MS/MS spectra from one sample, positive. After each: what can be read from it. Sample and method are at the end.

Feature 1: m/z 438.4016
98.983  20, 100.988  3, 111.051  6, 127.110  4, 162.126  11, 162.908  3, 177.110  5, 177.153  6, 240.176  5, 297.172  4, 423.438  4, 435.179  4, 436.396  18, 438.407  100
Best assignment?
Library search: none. No formula scored well. Elutes at 474 s.

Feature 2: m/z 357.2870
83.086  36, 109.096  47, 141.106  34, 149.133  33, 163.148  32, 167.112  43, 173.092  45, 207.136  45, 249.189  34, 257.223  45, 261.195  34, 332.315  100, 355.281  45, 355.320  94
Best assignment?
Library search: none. No formula scored well. Low-mass fragments fit 163.148 C12H19+, 149.133 C11H17+, 83.086 C6H11+. Elutes at 479 s.

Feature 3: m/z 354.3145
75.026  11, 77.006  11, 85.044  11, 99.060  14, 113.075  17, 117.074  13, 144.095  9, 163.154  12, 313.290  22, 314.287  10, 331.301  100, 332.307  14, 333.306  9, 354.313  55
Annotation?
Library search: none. No formula scored well. Elutes at 482 s.

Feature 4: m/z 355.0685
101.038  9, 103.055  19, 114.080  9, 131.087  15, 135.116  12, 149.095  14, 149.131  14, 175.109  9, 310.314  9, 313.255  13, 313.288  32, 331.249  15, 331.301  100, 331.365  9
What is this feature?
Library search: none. No formula scored well. Low-mass fragments fit 103.055 C8H7+, 101.038 C8H5+. Elutes at 488 s.

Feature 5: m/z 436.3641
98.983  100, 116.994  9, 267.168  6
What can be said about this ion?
[M+H]+ of C24H51O4P; a weak lead is Tris(2-ethylhexyl)phosphate, CCCCC(CC)COP(=O)(OCC(CC)CCCC)OCC(CC)CCCC or something close to it. The selected precursor is its M+1 isotope peak. (p = 0.60). Elutes at 499 s.

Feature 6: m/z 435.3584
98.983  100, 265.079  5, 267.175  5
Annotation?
[M+H]+ of C24H51O4P; best candidate, uncertain: Tris(2-ethylhexyl)phosphate, CCCCC(CC)COP(=O)(OCC(CC)CCCC)OCC(CC)CCCC. Class: Organic phosphoric acids and derivatives. This scan alone may not settle the call. (p = 0.53). Elutes at 500 s.
Annotated peaks: m/z 98.983 H4O4P+
Candidates for C24H51O4P [M+H]+, with the chance of each: Tris(2-ethylhexyl)phosphate, CCCCC(CC)COP(=O)(OCC(CC)CCCC)OCC(CC)CCCC 53%; didodecyl hydrogen phosphate, CCCCCCCCCCCCOP(=O)(O)OCCCCCCCCCCCC 5%; none of these 42%

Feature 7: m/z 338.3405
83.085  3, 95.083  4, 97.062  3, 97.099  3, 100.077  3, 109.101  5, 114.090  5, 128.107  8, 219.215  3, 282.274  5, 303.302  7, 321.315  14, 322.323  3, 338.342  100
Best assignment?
C22H44NO+; most likely C22H43NO as [M+H]+. No structure assigned. Elutes at 501 s.

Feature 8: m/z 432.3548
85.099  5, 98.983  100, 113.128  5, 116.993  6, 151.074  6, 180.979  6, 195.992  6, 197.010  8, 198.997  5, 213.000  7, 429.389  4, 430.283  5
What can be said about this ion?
Ion formula probably C28H47O3+. The selected precursor is its M+1 isotope peak. Elutes at 524 s.

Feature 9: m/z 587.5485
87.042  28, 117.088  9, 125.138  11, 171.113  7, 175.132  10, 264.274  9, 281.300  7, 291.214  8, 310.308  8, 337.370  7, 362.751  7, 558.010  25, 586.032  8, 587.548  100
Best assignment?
Ion formula probably C36H72N2NaO2+. Another ion of the same compound would help confirm this. Elutes at 532 s.

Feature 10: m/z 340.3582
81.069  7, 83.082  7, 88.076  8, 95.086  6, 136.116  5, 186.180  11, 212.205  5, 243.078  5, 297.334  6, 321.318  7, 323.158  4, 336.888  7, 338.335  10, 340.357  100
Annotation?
Ion formula probably C22H46NO+. This scan alone may not settle the call. Elutes at 532 s.

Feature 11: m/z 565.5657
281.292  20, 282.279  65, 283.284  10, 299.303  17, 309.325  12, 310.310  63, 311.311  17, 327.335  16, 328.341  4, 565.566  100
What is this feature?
[M+H]+ of C36H72N2O2; probably N-[2-(hexadecanoylamino)ethyl]octadecanamide, CCCCCCCCCCCCCCCCCC(=O)NCCNC(=O)CCCCCCCCCCCCCCC or a near isomer. Class: Fatty Acyls. This scan alone may not settle the call. (p = 0.74). Elutes at 535 s.
Annotated peaks: m/z 565.566 C36H73N2O2+ (precursor); m/z 327.335 C20H43N2O+; m/z 310.310 C20H40NO+; m/z 309.325 C20H41N2+; m/z 282.279 C18H36NO+
Candidates for C36H72N2O2 [M+H]+, with the chance of each: N-[2-(hexadecanoylamino)ethyl]octadecanamide, CCCCCCCCCCCCCCCCCC(=O)NCCNC(=O)CCCCCCCCCCCCCCC 74%; none of these 26%

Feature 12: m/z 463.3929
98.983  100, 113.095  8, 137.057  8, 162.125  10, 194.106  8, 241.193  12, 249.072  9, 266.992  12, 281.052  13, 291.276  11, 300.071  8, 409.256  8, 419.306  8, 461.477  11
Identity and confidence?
Ion formula probably C26H56O4P+. This scan alone may not settle the call. Elutes at 538 s.

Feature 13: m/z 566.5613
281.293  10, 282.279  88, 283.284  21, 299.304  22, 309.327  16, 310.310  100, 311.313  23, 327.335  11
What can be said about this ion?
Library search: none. Tentative formulas, best first: C35H72N3O2+, score 0.30. Elutes at 548 s.

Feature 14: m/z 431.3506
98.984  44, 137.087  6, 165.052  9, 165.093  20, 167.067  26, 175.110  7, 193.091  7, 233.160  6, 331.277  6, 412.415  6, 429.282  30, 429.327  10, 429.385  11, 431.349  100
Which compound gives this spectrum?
Ion formula probably C28H47O3+. This scan alone may not settle the call. Much of the strong signal is not assigned to this ion. Elutes at 548 s.

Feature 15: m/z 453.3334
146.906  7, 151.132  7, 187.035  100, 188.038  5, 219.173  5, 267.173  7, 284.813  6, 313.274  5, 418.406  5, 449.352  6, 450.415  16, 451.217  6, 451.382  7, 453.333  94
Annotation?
Ion formula probably C30H45O3+. This scan alone may not settle the call. Elutes at 550 s.

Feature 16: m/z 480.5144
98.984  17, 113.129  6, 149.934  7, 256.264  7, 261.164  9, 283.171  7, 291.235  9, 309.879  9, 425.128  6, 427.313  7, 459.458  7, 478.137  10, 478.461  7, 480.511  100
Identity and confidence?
Ion formula probably C32H66NO+. This scan alone may not settle the call. Elutes at 561 s.

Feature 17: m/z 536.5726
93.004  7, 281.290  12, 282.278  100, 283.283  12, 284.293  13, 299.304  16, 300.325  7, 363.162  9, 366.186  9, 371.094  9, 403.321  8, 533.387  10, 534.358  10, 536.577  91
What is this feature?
Ion formula probably C36H74NO+. This scan alone may not settle the call. (p = 0.79). Elutes at 568 s.
Annotated peaks: m/z 536.577 C36H74NO+ (precursor); m/z 300.325 C19H42NO+; m/z 284.293 C18H38NO+; m/z 282.278 C18H36NO+
Candidates for C36H73NO [M+H]+, with the chance of each: N-octadecyloctadecan-1-imine oxide, CCCCCCCCCCCCCCCCCC=[N+]([O-])CCCCCCCCCCCCCCCCCC 10%; N-octadecyloctadecanamide, CCCCCCCCCCCCCCCCCCNC(=O)CCCCCCCCCCCCCCCCC 6%; 16-methyl-N-(16-methylheptadecyl)heptadecanamide, CC(C)CCCCCCCCCCCCCCCNC(=O)CCCCCCCCCCCCCCC(C)C 3%; none of these 81%

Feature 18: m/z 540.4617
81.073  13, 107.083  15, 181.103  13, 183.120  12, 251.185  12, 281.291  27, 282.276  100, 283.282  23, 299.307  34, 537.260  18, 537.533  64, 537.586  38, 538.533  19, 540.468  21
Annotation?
Ion formula probably C32H62NO5+. Much of the strong signal is not assigned to this ion. Elutes at 570 s.

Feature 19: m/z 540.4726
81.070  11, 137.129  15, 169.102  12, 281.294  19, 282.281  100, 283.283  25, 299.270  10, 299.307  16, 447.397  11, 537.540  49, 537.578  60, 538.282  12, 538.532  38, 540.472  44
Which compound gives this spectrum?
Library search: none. No formula scored well. Low-mass fragments fit 169.102 C13H13+, 81.070 C6H9+. Elutes at 571 s.

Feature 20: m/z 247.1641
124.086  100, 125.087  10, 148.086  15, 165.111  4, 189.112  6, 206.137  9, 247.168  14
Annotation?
Composition C11H23N2O4+; not identified further. This scan alone may not settle the call. Much of the strong signal is not assigned to this ion. Elutes at 578 s.

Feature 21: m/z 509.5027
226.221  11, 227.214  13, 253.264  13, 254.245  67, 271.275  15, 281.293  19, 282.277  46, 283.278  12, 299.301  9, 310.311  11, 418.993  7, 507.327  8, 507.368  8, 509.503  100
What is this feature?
Composition C32H65N2O2+; not identified further. This scan alone may not settle the call. Elutes at 580 s.

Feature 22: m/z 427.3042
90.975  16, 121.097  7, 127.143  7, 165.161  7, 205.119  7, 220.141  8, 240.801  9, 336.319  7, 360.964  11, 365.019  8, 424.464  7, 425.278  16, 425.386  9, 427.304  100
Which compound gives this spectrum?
Ion formula probably C22H44NaO6+. This scan alone may not settle the call. Elutes at 580 s.

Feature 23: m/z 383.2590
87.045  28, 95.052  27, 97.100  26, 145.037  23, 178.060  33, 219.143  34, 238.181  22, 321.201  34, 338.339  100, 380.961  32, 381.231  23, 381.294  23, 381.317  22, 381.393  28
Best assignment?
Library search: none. No formula scored well. Low-mass fragments fit 97.100 C7H13+, 87.045 C4H7O2+. Elutes at 584 s.

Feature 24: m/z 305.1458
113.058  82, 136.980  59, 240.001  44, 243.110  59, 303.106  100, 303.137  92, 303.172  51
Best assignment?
Ion formula probably C14H22N2NaO4+. This scan alone may not settle the call. Elutes at 585 s.

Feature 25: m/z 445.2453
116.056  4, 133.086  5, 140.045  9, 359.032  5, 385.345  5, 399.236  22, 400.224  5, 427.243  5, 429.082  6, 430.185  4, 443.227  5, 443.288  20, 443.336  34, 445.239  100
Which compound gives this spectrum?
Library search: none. No formula scored well. Mass differences fit CH3NO to 400.224. Low-mass fragments fit 140.045 C5H6N3O2+, 133.086 C6H13O3+. Elutes at 588 s.

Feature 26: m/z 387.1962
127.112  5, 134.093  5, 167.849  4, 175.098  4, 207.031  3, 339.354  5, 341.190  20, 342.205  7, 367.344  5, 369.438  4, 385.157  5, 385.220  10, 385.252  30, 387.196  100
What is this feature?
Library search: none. No formula scored well. Mass differences fit CH2O2 to 341.190. Low-mass fragments fit 127.112 C8H15O+. Elutes at 590 s.

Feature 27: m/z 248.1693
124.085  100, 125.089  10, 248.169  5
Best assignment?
Ion formula probably C12H19N6+. The selected precursor is its M+1 isotope peak. Elutes at 590 s.

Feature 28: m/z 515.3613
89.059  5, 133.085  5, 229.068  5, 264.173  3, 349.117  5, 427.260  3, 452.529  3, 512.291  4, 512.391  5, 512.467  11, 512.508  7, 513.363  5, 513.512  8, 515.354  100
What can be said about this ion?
Ion formula probably C28H51O8+. This scan alone may not settle the call. Elutes at 599 s.

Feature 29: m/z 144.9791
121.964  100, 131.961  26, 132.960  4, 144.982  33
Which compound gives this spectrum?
Likely inorganic or metal-containing ion. (p = 0.80). Elutes at 604 s.

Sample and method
Instrument: maXis
Study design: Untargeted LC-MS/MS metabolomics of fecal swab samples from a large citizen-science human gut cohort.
Run type: blank
Study: AmericanGut3K dataset
MassIVE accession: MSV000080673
